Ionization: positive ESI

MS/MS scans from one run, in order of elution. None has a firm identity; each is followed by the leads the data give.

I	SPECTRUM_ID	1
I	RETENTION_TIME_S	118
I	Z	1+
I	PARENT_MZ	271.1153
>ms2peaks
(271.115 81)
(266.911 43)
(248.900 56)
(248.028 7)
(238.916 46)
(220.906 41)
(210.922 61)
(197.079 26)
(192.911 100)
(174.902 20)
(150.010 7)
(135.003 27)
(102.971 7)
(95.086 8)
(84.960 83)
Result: Likely inorganic or metal-containing ion. Estimated probability 0.80.

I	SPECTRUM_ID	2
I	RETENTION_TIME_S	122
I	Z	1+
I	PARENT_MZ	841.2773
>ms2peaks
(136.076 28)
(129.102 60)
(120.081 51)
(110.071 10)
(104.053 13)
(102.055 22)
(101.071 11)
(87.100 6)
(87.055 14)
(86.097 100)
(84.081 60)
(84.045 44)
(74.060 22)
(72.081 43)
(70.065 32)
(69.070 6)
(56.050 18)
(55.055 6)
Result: No confident match or formula.

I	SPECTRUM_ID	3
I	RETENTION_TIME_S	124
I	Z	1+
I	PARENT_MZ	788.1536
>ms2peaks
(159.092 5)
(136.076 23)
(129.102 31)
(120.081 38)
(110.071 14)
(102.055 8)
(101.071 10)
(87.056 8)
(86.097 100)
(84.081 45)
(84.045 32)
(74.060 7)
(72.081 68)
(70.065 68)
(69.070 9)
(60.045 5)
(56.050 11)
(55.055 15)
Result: No confident match or formula.

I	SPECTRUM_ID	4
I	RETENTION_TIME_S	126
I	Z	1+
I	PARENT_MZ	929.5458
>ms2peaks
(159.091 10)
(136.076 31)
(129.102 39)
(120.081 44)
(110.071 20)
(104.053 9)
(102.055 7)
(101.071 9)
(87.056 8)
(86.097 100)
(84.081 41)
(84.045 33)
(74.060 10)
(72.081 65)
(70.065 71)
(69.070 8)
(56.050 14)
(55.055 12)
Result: Not annotated.

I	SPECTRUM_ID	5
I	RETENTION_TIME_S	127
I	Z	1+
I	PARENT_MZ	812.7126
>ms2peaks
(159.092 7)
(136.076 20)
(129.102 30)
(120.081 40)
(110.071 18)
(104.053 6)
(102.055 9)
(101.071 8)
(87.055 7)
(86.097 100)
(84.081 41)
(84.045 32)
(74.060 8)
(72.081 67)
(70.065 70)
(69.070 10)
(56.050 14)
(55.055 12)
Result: Unassigned.

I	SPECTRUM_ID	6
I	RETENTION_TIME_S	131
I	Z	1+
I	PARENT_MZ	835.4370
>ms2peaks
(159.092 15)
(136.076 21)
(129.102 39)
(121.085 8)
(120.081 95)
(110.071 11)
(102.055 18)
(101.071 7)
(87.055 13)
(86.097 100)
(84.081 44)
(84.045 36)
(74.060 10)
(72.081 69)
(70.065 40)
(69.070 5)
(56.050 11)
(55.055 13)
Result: No confident match or formula.

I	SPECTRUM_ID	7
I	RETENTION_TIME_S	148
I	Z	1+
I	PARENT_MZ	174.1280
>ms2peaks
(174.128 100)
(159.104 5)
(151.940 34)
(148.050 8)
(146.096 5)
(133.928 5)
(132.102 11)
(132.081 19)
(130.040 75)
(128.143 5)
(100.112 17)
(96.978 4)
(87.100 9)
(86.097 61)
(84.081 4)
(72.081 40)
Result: The ion is C12H16N+.

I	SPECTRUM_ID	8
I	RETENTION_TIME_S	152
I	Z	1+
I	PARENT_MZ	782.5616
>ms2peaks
(599.504 13)
(551.744 6)
(423.693 6)
(410.208 5)
(184.074 58)
(146.982 100) [C2H5NaO4P+]
(97.101 9) [C7H13+]
(95.086 7) [C7H11+]
(86.097 52) [C5H12N+]
(85.101 8) [C6H13+]
(83.086 7) [C6H11+]
(81.070 8) [C6H9+]
(71.086 21) [C5H11+]
(69.070 7) [C5H9+]
(67.055 6) [C5H7+]
(57.070 12) [C4H9+]
(57.034 5) [C3H5O+]
Result: C42H82NNaO8P+; most likely C42H82NO8P as [M+Na]+. No structure assigned. Class: Glycerophospholipids. Estimated probability 0.73.

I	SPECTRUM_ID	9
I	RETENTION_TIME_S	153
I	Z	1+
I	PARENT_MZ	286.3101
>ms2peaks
(286.310 100) [C18H40NO+ (precursor)]
(244.291 3)
(205.163 3)
(141.128 3) [C9H17O+]
(100.092 3)
(85.101 3) [C6H13+]
(83.026 3)
(82.945 5)
(71.086 4) [C5H11+]
(65.013 3)
(62.060 5) [C2H8NO+]
(58.066 4) [C3H8N+]
(57.070 11) [C4H9+]
Result: C18H40NO+; most likely C18H39NO as [M+H]+. No structure assigned. Estimated probability 0.70.

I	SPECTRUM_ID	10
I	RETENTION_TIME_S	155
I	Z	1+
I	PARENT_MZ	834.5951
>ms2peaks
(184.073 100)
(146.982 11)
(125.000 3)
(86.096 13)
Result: Tentatively the lipid PC 40:7 (C48H82NO8P, [M+H]+). The selected precursor is its M+2 isotope peak. Estimated probability 0.65.

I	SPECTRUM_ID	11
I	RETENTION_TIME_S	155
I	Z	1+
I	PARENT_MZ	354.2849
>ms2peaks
(331.916 5)
(308.901 25)
(218.869 4)
(103.076 100) [C5H11O2+]
(90.977 4)
(87.044 6) [C4H7O2+]
(83.086 5) [C6H11+]
(82.945 8)
(59.050 16) [C3H7O+]
(57.070 5) [C4H9+]
Result: C17H40NO6+; most likely C17H36O6 as [M+NH4]+. No structure assigned. Class: Organooxygen compounds. Estimated probability 0.84.
Candidates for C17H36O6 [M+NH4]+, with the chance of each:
- CCCCCCOCCOCCOCCOCCOCCOC (0.15)
- none of these (0.85)

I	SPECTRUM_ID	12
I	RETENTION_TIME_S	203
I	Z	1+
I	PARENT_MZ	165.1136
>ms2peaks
(165.113 58) [C8H13N4+ (precursor)]
(148.087 47) [C8H10N3+]
(126.089 6)
(125.071 6)
(124.087 96) [C6H10N3+]
(120.081 100)
(107.061 10) [C6H7N2+]
(83.060 33) [C4H7N2+]
(59.061 6) [C2H7N2+]
Result: The ion is C8H13N4+. Estimated probability 1.00.

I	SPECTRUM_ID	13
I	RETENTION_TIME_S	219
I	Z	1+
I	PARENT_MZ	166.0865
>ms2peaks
(148.087 13)
(125.082 4)
(125.071 5)
(124.087 62)
(120.081 100) [C8H10N+]
(83.060 5)
(81.096 3)
(73.979 3)
Result: Tentatively Phenylalanine, NC(Cc1ccccc1)C(=O)O or a related isomer (C9H11NO2, [M+H]+). Class: Carboxylic acids and derivatives. Estimated probability 0.68.
Candidates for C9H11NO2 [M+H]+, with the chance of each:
- Phenylalanine, NC(Cc1ccccc1)C(=O)O (0.45)
- none of these (0.55)

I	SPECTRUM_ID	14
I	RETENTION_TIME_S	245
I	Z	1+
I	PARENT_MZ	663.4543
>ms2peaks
(552.330 8)
(551.329 49) [C34H48O4P+]
(496.271 12)
(495.268 100) [C30H40O4P+]
(439.204 53) [C26H32O4P+]
(383.141 33) [C22H24O4P+]
(352.329 7)
(327.079 10) [C18H16O4P+]
(244.300 8)
(209.244 7)
(179.996 6)
(75.952 7)
(70.044 7)
(57.071 8) [C4H9+ (piece *C(C)(C)C)]
Result: Likely Tris(2,4-di-tert-butylphenyl)phosphate, CC(C)(C)c1ccc(OP(=O)(Oc2ccc(C(C)(C)C)cc2C(C)(C)C)Oc2ccc(C(C)(C)C)cc2C(C)(C)C)c(C(C)(C)C)c1 (C42H63O4P, [M+H]+). Class: Organic phosphoric acids and derivatives. Estimated probability 0.80.
Candidates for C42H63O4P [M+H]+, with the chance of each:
- Tris(2,4-di-tert-butylphenyl)phosphate, CC(C)(C)c1ccc(OP(=O)(Oc2ccc(C(C)(C)C)cc2C(C)(C)C)Oc2ccc(C(C)(C)C)cc2C(C)(C)C)c(C(C)(C)C)c1 (0.80)
- none of these (0.20)

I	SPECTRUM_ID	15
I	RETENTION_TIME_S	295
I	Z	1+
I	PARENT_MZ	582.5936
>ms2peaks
(537.534 18) [C34H69N2O2+]
(299.305 23) [C18H39N2O+]
(283.282 5)
(282.279 100) [C18H36NO+]
(281.295 34) [C18H37N2+]
(268.189 2)
(217.173 2)
(179.803 2)
Result: Tentatively N-[2-(hexadecanoylamino)ethyl]octadecanamide, CCCCCCCCCCCCCCCCCC(=O)NCCNC(=O)CCCCCCCCCCCCCCC or a related isomer (C36H72N2O2, [M+NH4]+). Estimated probability 0.65.
Candidates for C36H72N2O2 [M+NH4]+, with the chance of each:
- N-[2-(hexadecanoylamino)ethyl]octadecanamide, CCCCCCCCCCCCCCCCCC(=O)NCCNC(=O)CCCCCCCCCCCCCCC (0.65)
- none of these (0.35)
